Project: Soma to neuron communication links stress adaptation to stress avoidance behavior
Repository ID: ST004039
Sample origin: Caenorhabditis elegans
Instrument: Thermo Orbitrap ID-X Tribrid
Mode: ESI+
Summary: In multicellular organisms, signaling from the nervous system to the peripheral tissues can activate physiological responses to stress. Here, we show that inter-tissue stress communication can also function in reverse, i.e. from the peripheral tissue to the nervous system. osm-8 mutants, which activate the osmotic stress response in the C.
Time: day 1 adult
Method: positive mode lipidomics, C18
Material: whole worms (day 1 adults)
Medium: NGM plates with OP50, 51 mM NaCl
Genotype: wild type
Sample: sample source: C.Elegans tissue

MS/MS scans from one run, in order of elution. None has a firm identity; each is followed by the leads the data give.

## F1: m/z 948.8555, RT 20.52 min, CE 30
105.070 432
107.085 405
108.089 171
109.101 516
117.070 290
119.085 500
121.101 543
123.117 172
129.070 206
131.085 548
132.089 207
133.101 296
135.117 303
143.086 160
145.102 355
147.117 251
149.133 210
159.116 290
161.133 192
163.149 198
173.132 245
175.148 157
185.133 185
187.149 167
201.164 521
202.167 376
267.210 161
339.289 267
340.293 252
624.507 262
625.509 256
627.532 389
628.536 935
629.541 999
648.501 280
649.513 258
By mass alone: 173.132 C13H17+, 159.116 C12H15+, 149.133 C11H17+, 135.117 C10H15+, 133.101 C10H13+, 131.085 C10H11+, 123.117 C9H15+, 121.101 C9H13+, 119.085 C9H11+, 117.070 C9H9+, 109.101 C8H13+, 107.085 C8H11+, 105.070 C8H9+. The spectrum may be mixed.

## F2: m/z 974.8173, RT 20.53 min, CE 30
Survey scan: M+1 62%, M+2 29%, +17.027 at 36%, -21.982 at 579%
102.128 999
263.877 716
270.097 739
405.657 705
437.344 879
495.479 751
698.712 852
Best ion formula, uncertain: C63H108NO6+.

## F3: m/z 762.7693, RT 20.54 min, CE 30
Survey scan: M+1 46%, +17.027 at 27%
88.112 999 C5H14N+
361.250 266
425.398 219 C27H53O3+
494.502 215
Tentatively the lipid Cer 50:0;O3 (C50H101NO4, [M+H-H2O]+).

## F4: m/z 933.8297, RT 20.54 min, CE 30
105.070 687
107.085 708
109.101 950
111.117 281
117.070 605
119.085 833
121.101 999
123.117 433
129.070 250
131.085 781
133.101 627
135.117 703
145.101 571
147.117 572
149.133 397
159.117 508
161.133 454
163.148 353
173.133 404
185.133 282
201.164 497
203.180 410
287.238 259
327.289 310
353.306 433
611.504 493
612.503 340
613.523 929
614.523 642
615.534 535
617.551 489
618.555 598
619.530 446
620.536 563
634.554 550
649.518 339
By mass alone: 173.133 C13H17+, 159.117 C12H15+, 147.117 C11H15+, 145.101 C11H13+, 135.117 C10H15+, 133.101 C10H13+, 131.085 C10H11+, 123.117 C9H15+, 121.101 C9H13+, 119.085 C9H11+, 117.070 C9H9+, 111.117 C8H15+, 109.101 C8H13+, 107.085 C8H11+, 105.070 C8H9+. The spectrum may be mixed.

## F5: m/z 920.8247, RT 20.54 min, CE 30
97.101 115 C7H13+
105.069 200 C8H9+
107.085 223 C8H11+
109.101 289 C8H13+
117.070 215 C9H9+
119.085 227 C9H11+
121.101 267 C9H13+
123.117 137 C9H15+
129.070 86 C10H9+
131.085 297 C10H11+
133.101 214 C10H13+
135.117 199 C10H15+
143.085 92 C11H11+
145.101 245 C11H13+
147.117 124 C11H15+
149.132 104 C11H17+
157.101 83 C12H13+
159.117 185 C12H15+
161.132 152 C12H17+
163.148 92 C12H19+
171.116 76 C13H15+
173.132 143 C13H17+
175.148 90 C13H19+
185.132 134 C14H17+
187.148 115 C14H19+
199.148 76 C15H19+
201.163 349 C15H21+
267.211 144 C20H27+
285.221 103 C20H29O+
313.273 119 C19H37O3+
339.288 104 C21H39O3+
341.305 83
601.519 999
602.521 121
623.505 76
647.502 77
Best ion formula, uncertain: C57H110NO7+. This scan alone may not settle the call. The spectrum may be mixed.

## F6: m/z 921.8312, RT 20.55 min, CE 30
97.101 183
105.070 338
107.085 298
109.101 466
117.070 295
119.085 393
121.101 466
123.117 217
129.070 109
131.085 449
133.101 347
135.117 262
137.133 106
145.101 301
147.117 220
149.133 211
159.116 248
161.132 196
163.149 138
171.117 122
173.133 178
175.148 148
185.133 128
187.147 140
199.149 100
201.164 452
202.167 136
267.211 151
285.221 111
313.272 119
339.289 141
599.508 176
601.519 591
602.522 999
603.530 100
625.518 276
By mass alone: 173.133 C13H17+, 171.117 C13H15+, 161.132 C12H17+, 159.116 C12H15+, 149.133 C11H17+, 147.117 C11H15+, 145.101 C11H13+, 137.133 C10H17+, 135.117 C10H15+, 133.101 C10H13+, 131.085 C10H11+, 123.117 C9H15+, 121.101 C9H13+, 119.085 C9H11+, 117.070 C9H9+, 109.101 C8H13+, 107.085 C8H11+, 105.070 C8H9+, 97.101 C7H13+. The spectrum may be mixed.

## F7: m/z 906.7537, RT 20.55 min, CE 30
95.086 696 C7H11+
97.101 258 C7H13+
102.128 580
107.085 276 C8H11+
109.101 339 C8H13+
111.079 195 C7H11O+
114.909 193
121.101 430 C9H13+
135.117 269 C10H15+
173.956 195
198.215 199
288.124 209
344.019 171
587.506 376 C41H65NO+•
589.519 441 C38H69O4+
591.531 999
593.512 281 C37H69O5+
605.519 386
609.485 215 C40H65O4+
619.537 322
The ion is C58H100NO6+. Class: Glycerolipids. The spectrum may be mixed.

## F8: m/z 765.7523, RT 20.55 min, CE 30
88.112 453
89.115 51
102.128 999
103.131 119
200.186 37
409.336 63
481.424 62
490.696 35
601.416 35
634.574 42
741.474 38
By mass alone: 102.128 C6H16N+, 88.112 C5H14N+.

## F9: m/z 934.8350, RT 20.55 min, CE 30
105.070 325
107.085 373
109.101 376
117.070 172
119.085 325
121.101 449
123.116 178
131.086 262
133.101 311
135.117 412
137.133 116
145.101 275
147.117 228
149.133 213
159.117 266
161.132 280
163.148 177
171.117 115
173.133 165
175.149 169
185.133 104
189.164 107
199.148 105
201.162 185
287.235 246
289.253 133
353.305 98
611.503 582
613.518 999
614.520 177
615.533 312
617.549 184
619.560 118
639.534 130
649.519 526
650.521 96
By mass alone: 163.148 C12H19+, 161.132 C12H17+, 159.117 C12H15+, 145.101 C11H13+, 137.133 C10H17+, 135.117 C10H15+, 133.101 C10H13+, 131.086 C10H11+, 123.116 C9H15+, 121.101 C9H13+, 119.085 C9H11+, 117.070 C9H9+, 109.101 C8H13+, 107.085 C8H11+, 105.070 C8H9+. The spectrum may be mixed.

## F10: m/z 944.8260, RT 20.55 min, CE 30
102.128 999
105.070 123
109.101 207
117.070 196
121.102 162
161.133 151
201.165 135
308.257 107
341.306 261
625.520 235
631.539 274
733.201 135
By mass alone: 117.070 C9H9+, 109.101 C8H13+, 105.070 C8H9+, 102.128 C6H16N+. The spectrum may be mixed.

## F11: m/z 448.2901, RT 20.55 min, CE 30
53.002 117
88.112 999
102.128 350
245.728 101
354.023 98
By mass alone: 102.128 C6H16N+, 88.112 C5H14N+. Formula candidates: C22H42NO8+, score 0.72. The spectrum may be mixed.

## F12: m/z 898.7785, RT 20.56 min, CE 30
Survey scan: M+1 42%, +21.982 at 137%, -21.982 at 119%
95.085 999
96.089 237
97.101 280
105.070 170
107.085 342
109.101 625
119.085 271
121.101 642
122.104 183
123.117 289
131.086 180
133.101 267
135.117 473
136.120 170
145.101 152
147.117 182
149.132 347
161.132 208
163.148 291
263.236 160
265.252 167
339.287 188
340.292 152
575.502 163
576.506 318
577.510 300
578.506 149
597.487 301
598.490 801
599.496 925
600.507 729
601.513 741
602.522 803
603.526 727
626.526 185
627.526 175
By mass alone: 161.132 C12H17+, 149.132 C11H17+, 147.117 C11H15+, 145.101 C11H13+, 135.117 C10H15+, 133.101 C10H13+, 123.117 C9H15+, 121.101 C9H13+, 119.085 C9H11+, 109.101 C8H13+, 107.085 C8H11+, 105.070 C8H9+, 97.101 C7H13+, 95.085 C7H11+.

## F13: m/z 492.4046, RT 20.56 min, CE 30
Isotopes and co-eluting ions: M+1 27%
88.112 80 C5H14N+
102.128 999 C6H16N+
Best ion formula, uncertain: C30H54NO4+.

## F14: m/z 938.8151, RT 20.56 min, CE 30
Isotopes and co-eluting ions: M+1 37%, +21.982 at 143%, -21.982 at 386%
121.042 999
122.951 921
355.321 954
Best ion formula, uncertain: C60H108NO6+. This scan alone may not settle the call.

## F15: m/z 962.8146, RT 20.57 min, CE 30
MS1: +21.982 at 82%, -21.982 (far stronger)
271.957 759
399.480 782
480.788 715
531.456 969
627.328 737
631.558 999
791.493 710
Best ion formula, uncertain: C62H108NO6+. This scan alone may not settle the call. Much of the strong signal is not assigned to this ion.

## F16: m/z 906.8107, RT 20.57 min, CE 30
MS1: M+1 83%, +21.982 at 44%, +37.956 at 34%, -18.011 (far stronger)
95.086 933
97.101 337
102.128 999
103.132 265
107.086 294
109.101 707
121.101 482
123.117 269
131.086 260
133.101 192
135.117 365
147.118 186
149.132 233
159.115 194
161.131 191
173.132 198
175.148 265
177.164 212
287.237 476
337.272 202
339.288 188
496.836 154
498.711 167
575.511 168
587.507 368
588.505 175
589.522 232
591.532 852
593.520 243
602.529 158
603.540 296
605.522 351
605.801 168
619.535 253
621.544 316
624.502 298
By mass alone: 173.132 C13H17+, 149.132 C11H17+, 135.117 C10H15+, 123.117 C9H15+, 121.101 C9H13+, 109.101 C8H13+, 107.086 C8H11+, 102.128 C6H16N+, 97.101 C7H13+, 95.086 C7H11+.
